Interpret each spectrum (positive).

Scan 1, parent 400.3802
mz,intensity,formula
311.2953,999,C20H39O2+
312.2937,165,
400.3770,95,C24H50NO3+ (precursor)
115.9652,61,
313.3005,50,
283.2632,48,C18H35O2+
Interpretation: Best ion formula, uncertain: C24H50NO3+. Eluted at 466 s.
Structure candidates for C24H50NO3 [M]+, most likely first: 2-hydroxyethyl-dimethyl-(2-octadecanoyloxyethyl)azanium, CCCCCCCCCCCCCCCCCC(=O)OCC[N+](C)(C)CCO, p=45% | other, p=55%

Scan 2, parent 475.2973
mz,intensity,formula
307.1091,999,C16H20O4P+
251.0480,866,
363.1750,660,
364.1800,183,
252.0524,126,
308.1170,120,C16H21O4P+•
473.3494,71,
242.8493,53,
90.9761,48,
147.1163,48,C11H15+
175.0166,47,
Interpretation: Ion C28H44O4P+, likely [M+H]+ of C28H43O4P; structure open. Class: Organic phosphoric acids and derivatives. Eluted at 503 s.
Structure candidates for C28H43O4P [M+H]+, most likely first: bis(2,4-ditert-butylphenyl) hydrogen phosphate, CC(C)(C)c1ccc(OP(=O)(O)Oc2ccc(C(C)(C)C)cc2C(C)(C)C)c(C(C)(C)C)c1, p=30% | bis(2,6-ditert-butylphenyl) hydrogen phosphate, CC(C)(C)c1cccc(C(C)(C)C)c1OP(=O)(O)Oc1c(C(C)(C)C)cccc1C(C)(C)C, p=7% | CC(C)(C)CC(C)(C)c1ccc(OP(=O)(O)Oc2ccc(C(C)(C)CC(C)(C)C)cc2)cc1, p=4% | bis(3,5-ditert-butylphenyl) hydrogen phosphate, CC(C)(C)c1cc(OP(=O)(O)Oc2cc(C(C)(C)C)cc(C(C)(C)C)c2)cc(C(C)(C)C)c1, p=3% | other, p=56%

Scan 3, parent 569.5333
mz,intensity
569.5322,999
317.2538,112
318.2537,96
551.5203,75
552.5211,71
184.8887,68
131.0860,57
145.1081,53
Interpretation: Likely inorganic or metal-containing ion. This scan alone may not settle the call. Eluted at 508 s.

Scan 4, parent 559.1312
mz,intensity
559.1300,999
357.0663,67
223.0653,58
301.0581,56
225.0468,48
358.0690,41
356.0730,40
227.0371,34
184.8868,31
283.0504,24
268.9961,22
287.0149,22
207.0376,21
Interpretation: Likely siloxane background ion. This scan alone may not settle the call. Eluted at 510 s.

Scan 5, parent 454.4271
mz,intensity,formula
166.1226,999,C10H16NO+
270.3148,964,C18H40N+
138.1271,608,C9H16N+
184.1328,557,C10H18NO2+
408.4199,332,C27H54NO+
436.4157,299,C28H54NO2+
271.3188,180,
268.3011,165,C18H38N+
437.4188,153,
121.1017,96,C9H13+
269.3069,79,
409.4236,77,
184.8890,75,
93.0701,67,C7H9+
139.1326,57,
242.8461,51,
272.3239,51,
438.4212,49,
Interpretation: Tentatively 10-(octadecylamino)-10-oxodecanoic acid, CCCCCCCCCCCCCCCCCCNC(=O)CCCCCCCCC(=O)O or a related isomer (C28H55NO3, [M+H]+). Eluted at 553 s.
Structure candidates for C28H55NO3 [M+H]+, most likely first: 10-(octadecylamino)-10-oxodecanoic acid, CCCCCCCCCCCCCCCCCCNC(=O)CCCCCCCCC(=O)O, p=69% | other, p=31%

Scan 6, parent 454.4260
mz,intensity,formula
270.3156,999,C18H40N+
138.1274,729,C9H16N+
166.1226,672,C10H16NO+
184.1334,396,C10H18NO2+
408.4199,273,C27H54NO+
271.3199,218,
436.4141,195,C28H54NO2+
268.3010,169,C18H38N+
121.1014,112,C9H13+
167.1265,95,
409.4222,83,
139.1317,70,
85.1010,56,C6H13+
437.4184,55,
71.0844,49,
185.1358,42,
139.1132,39,
93.0698,37,
Interpretation: Tentatively 10-(octadecylamino)-10-oxodecanoic acid, CCCCCCCCCCCCCCCCCCNC(=O)CCCCCCCCC(=O)O or a related isomer (C28H55NO3, [M+H]+). Eluted at 556 s.
Structure candidates for C28H55NO3 [M+H]+, most likely first: 10-(octadecylamino)-10-oxodecanoic acid, CCCCCCCCCCCCCCCCCCNC(=O)CCCCCCCCC(=O)O, p=69% | other, p=31%

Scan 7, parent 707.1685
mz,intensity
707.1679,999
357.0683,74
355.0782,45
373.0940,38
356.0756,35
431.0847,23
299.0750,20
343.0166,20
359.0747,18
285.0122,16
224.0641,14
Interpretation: Likely siloxane background ion. This scan alone may not settle the call. Eluted at 571 s.

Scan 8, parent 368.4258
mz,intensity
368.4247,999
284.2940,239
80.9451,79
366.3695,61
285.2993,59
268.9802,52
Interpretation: Best ion formula, uncertain: C25H54N+. Eluted at 582 s.

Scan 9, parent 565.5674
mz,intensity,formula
310.3112,999,C20H40NO+
282.2790,959,C18H36NO+
299.3058,285,C18H39N2O+
327.3336,281,
311.3159,237,
309.3263,221,C20H41N2+
283.2808,180,
281.2973,163,
328.3423,94,
565.5663,62,C36H73N2O2+ (precursor)
80.9480,41,
Interpretation: [M+H]+ of C36H72N2O2; probably N-[2-(hexadecanoylamino)ethyl]octadecanamide, CCCCCCCCCCCCCCCCCC(=O)NCCNC(=O)CCCCCCCCCCCCCCC or a near isomer. Eluted at 590 s.
Structure candidates for C36H72N2O2 [M+H]+, most likely first: N-[2-(hexadecanoylamino)ethyl]octadecanamide, CCCCCCCCCCCCCCCCCC(=O)NCCNC(=O)CCCCCCCCCCCCCCC, p=73% | other, p=27%

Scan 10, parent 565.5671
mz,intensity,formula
310.3107,999,C20H40NO+
282.2795,963,C18H36NO+
327.3366,280,C20H43N2O+
283.2814,226,
311.3135,212,
299.3037,196,
281.2946,190,C18H37N2+
309.3265,153,C20H41N2+
328.3399,122,
565.5726,82,C36H73N2O2+ (precursor)
300.3061,43,
284.2893,31,
312.3176,18,
Interpretation: [M+H]+ of C36H72N2O2; probably N-[2-(hexadecanoylamino)ethyl]octadecanamide, CCCCCCCCCCCCCCCCCC(=O)NCCNC(=O)CCCCCCCCCCCCCCC or a near isomer. Eluted at 592 s.
Structure candidates for C36H72N2O2 [M+H]+, most likely first: N-[2-(hexadecanoylamino)ethyl]octadecanamide, CCCCCCCCCCCCCCCCCC(=O)NCCNC(=O)CCCCCCCCCCCCCCC, p=73% | other, p=27%

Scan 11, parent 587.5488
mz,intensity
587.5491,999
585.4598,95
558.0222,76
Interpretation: Ion formula C36H72N2NaO2+; adduct and structure open. This ion alone may not settle the call. Eluted at 592 s.

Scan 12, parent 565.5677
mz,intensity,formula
310.3103,999,C20H40NO+
282.2800,913,C18H36NO+
299.3049,226,C18H39N2O+
327.3380,225,C20H43N2O+
283.2841,211,
311.3141,191,
281.2954,152,C18H37N2+
309.3259,152,C20H41N2+
565.5648,78,C36H73N2O2+ (precursor)
300.3070,69,
328.3409,54,
312.3140,30,
284.2915,14,
80.9473,13,
310.2434,12,
95.0886,10,
Interpretation: [M+H]+ of C36H72N2O2; probably N-[2-(hexadecanoylamino)ethyl]octadecanamide, CCCCCCCCCCCCCCCCCC(=O)NCCNC(=O)CCCCCCCCCCCCCCC or a near isomer. Eluted at 593 s.
Structure candidates for C36H72N2O2 [M+H]+, most likely first: N-[2-(hexadecanoylamino)ethyl]octadecanamide, CCCCCCCCCCCCCCCCCC(=O)NCCNC(=O)CCCCCCCCCCCCCCC, p=73% | other, p=27%

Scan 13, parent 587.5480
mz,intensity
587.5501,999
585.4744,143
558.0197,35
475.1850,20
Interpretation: Ion formula C36H72N2NaO2+; adduct and structure open. This ion alone may not settle the call. Eluted at 593 s.

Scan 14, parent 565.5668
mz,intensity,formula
282.2795,999,C18H36NO+
310.3110,988,C20H40NO+
299.3055,263,C18H39N2O+
311.3144,232,
327.3369,232,C20H43N2O+
283.2841,214,
281.2949,184,C18H37N2+
309.3259,166,C20H41N2+
565.5666,86,C36H73N2O2+ (precursor)
328.3409,54,
300.3099,38,
284.2873,26,
312.3192,18,
Interpretation: [M+H]+ of C36H72N2O2; probably N-[2-(hexadecanoylamino)ethyl]octadecanamide, CCCCCCCCCCCCCCCCCC(=O)NCCNC(=O)CCCCCCCCCCCCCCC or a near isomer. Eluted at 595 s.
Structure candidates for C36H72N2O2 [M+H]+, most likely first: N-[2-(hexadecanoylamino)ethyl]octadecanamide, CCCCCCCCCCCCCCCCCC(=O)NCCNC(=O)CCCCCCCCCCCCCCC, p=73% | other, p=27%

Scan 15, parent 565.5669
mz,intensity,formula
282.2792,999,C18H36NO+
310.3107,968,C20H40NO+
311.3141,226,
327.3369,210,C20H43N2O+
299.3053,210,C18H39N2O+
283.2833,194,
309.3268,182,C20H41N2+
281.2957,182,C18H37N2+
565.5650,70,C36H73N2O2+ (precursor)
328.3397,52,
300.3091,46,
312.3180,26,
284.2859,23,
Interpretation: [M+H]+ of C36H72N2O2; probably N-[2-(hexadecanoylamino)ethyl]octadecanamide, CCCCCCCCCCCCCCCCCC(=O)NCCNC(=O)CCCCCCCCCCCCCCC or a near isomer. Eluted at 598 s.
Structure candidates for C36H72N2O2 [M+H]+, most likely first: N-[2-(hexadecanoylamino)ethyl]octadecanamide, CCCCCCCCCCCCCCCCCC(=O)NCCNC(=O)CCCCCCCCCCCCCCC, p=73% | other, p=27%

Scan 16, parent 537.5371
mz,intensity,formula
282.2792,999,C18H36NO+
299.3041,195,
281.2960,152,C18H37N2+
283.2803,149,
363.7890,69,
426.8032,61,
408.7823,60,
318.7938,54,
300.3076,54,
471.8039,48,
256.2622,43,
453.7774,39,
Interpretation: Tentatively N-[2-(hexadecanoylamino)ethyl]hexadecanamide, CCCCCCCCCCCCCCCC(=O)NCCNC(=O)CCCCCCCCCCCCCCC or a related isomer (C34H68N2O2, [M+H]+). Eluted at 604 s.
Structure candidates for C34H68N2O2 [M+H]+, most likely first: N-[2-(hexadecanoylamino)ethyl]hexadecanamide, CCCCCCCCCCCCCCCC(=O)NCCNC(=O)CCCCCCCCCCCCCCC, p=65% | other, p=35%

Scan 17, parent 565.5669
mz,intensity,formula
282.2808,999,C18H36NO+
310.3110,958,C20H40NO+
327.3353,237,
311.3154,230,
283.2811,227,
299.3042,225,
309.3274,153,C20H41N2+
281.2940,126,C18H37N2+
565.5661,82,C36H73N2O2+ (precursor)
328.3357,72,
300.3068,50,
563.3757,47,
285.2894,29,
397.2015,28,
284.2905,27,
Interpretation: Best ion formula, uncertain: C36H73N2O2+. The call may need more than this one scan. Eluted at 631 s.
Structure candidates for C36H72N2O2 [M+H]+, most likely first: N-[2-(hexadecanoylamino)ethyl]octadecanamide, CCCCCCCCCCCCCCCCCC(=O)NCCNC(=O)CCCCCCCCCCCCCCC, p=11% | CCCCCCCCCCCCCCCC(=O)NCCN(CC)C(=O)CCCCCCCCCCCCCCC (in silico), p=5% | other, p=84%

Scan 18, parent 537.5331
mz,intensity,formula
282.2780,999,C18H36NO+
283.2813,267,
299.3073,230,C18H39N2O+
281.2955,120,C18H37N2+
318.7903,102,
371.1592,77,
363.7943,66,
408.7849,60,
453.7818,57,
471.7985,55,
336.8024,54,
300.3058,41,
381.8090,40,
319.7968,39,
253.0468,38,
307.8004,30,
426.7999,27,
Interpretation: Tentatively N-[2-(hexadecanoylamino)ethyl]hexadecanamide, CCCCCCCCCCCCCCCC(=O)NCCNC(=O)CCCCCCCCCCCCCCC or a related isomer (C34H68N2O2, [M+H]+). Eluted at 633 s.
Structure candidates for C34H68N2O2 [M+H]+, most likely first: N-[2-(hexadecanoylamino)ethyl]hexadecanamide, CCCCCCCCCCCCCCCC(=O)NCCNC(=O)CCCCCCCCCCCCCCC, p=64% | other, p=36%

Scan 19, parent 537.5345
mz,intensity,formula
282.2783,999,C18H36NO+
299.3058,273,C18H39N2O+
283.2826,195,
281.2945,148,C18H37N2+
363.7916,141,
336.8019,88,
453.7868,75,
318.8000,72,
381.8001,67,
408.7827,56,
379.7885,46,
285.0078,39,
365.1659,39,
280.8713,38,
426.7821,38,
364.7874,35,
499.3824,35,
444.8102,33,
Interpretation: Tentatively N-[2-(hexadecanoylamino)ethyl]hexadecanamide, CCCCCCCCCCCCCCCC(=O)NCCNC(=O)CCCCCCCCCCCCCCC or a related isomer (C34H68N2O2, [M+H]+). Class: Fatty Acyls. Eluted at 636 s.
Structure candidates for C34H68N2O2 [M+H]+, most likely first: N-[2-(hexadecanoylamino)ethyl]hexadecanamide, CCCCCCCCCCCCCCCC(=O)NCCNC(=O)CCCCCCCCCCCCCCC, p=63% | other, p=37%

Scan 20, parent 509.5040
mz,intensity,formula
282.2803,999,C18H36NO+
254.2480,998,C16H32NO+
226.2167,252,C14H28NO+
283.2823,213,
253.2646,190,C16H33N2+
310.3103,187,C20H40NO+
255.2516,168,
271.2747,164,C16H35N2O+
299.3055,138,C18H39N2O+
281.2948,115,C18H37N2+
272.2773,53,
227.2209,45,
311.3124,35,
225.2321,33,
507.3242,33,
309.3211,30,
300.3102,27,
284.2849,25,
Interpretation: Tentatively N-[2-(tetradecanoylamino)ethyl]hexadecanamide, CCCCCCCCCCCCCCCC(=O)NCCNC(=O)CCCCCCCCCCCCC or a related isomer (C32H64N2O2, [M+H]+). Eluted at 642 s.
Structure candidates for C32H64N2O2 [M+H]+, most likely first: N-[2-(tetradecanoylamino)ethyl]hexadecanamide, CCCCCCCCCCCCCCCC(=O)NCCNC(=O)CCCCCCCCCCCCC, p=50% | other, p=50%

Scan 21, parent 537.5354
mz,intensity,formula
282.2788,999,C18H36NO+
283.2818,219,
299.3055,193,C18H39N2O+
281.2953,166,C18H37N2+
300.3097,48,
537.5360,44,C34H69N2O2+ (precursor)
284.2856,19,
310.3100,14,
Interpretation: Tentatively N-[2-(hexadecanoylamino)ethyl]hexadecanamide, CCCCCCCCCCCCCCCC(=O)NCCNC(=O)CCCCCCCCCCCCCCC or a related isomer (C34H68N2O2, [M+H]+). Class: Fatty Acyls. Eluted at 690 s.
Structure candidates for C34H68N2O2 [M+H]+, most likely first: N-[2-(hexadecanoylamino)ethyl]hexadecanamide, CCCCCCCCCCCCCCCC(=O)NCCNC(=O)CCCCCCCCCCCCCCC, p=68% | other, p=32%

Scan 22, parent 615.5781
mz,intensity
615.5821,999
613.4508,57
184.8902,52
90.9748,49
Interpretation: Likely inorganic or metal-containing ion. This scan alone may not settle the call. Eluted at 715 s.

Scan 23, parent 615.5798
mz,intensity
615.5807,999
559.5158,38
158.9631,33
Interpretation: Likely inorganic or metal-containing ion. This scan alone may not settle the call. Eluted at 716 s.

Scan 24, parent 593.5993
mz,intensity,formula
310.3106,999,C20H40NO+
327.3363,342,C20H43N2O+
309.3268,296,C20H41N2+
311.3154,253,
593.5994,134,C38H77N2O2+ (precursor)
90.9757,81,
80.9490,62,
328.3383,61,
107.9665,55,
591.3983,45,
329.3452,44,
312.3134,40,
590.4379,40,
Interpretation: [M+H]+ of C38H76N2O2; probably CCCCCCCCCCCCCCCCCC(=O)NCCNC(=O)CCCCCCCCCCCCCCCCC or a near isomer. Eluted at 718 s.
Structure candidates for C38H76N2O2 [M+H]+, most likely first: CCCCCCCCCCCCCCCCCC(=O)NCCNC(=O)CCCCCCCCCCCCCCCCC, p=74% | other, p=26%

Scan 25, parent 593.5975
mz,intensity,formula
310.3102,999,C20H40NO+
327.3356,316,C20H43N2O+
311.3145,237,
309.3264,181,C20H41N2+
328.3379,78,
593.5944,57,C38H77N2O2+ (precursor)
80.9477,39,
90.9770,28,
312.3273,27,
591.3715,26,
286.9970,21,
Interpretation: [M+H]+ of C38H76N2O2; probably CCCCCCCCCCCCCCCCCC(=O)NCCNC(=O)CCCCCCCCCCCCCCCCC or a near isomer. Eluted at 720 s.
Structure candidates for C38H76N2O2 [M+H]+, most likely first: CCCCCCCCCCCCCCCCCC(=O)NCCNC(=O)CCCCCCCCCCCCCCCCC, p=75% | other, p=25%

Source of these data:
Species: Acinonyx jubatus
MS platform: maXis
Title: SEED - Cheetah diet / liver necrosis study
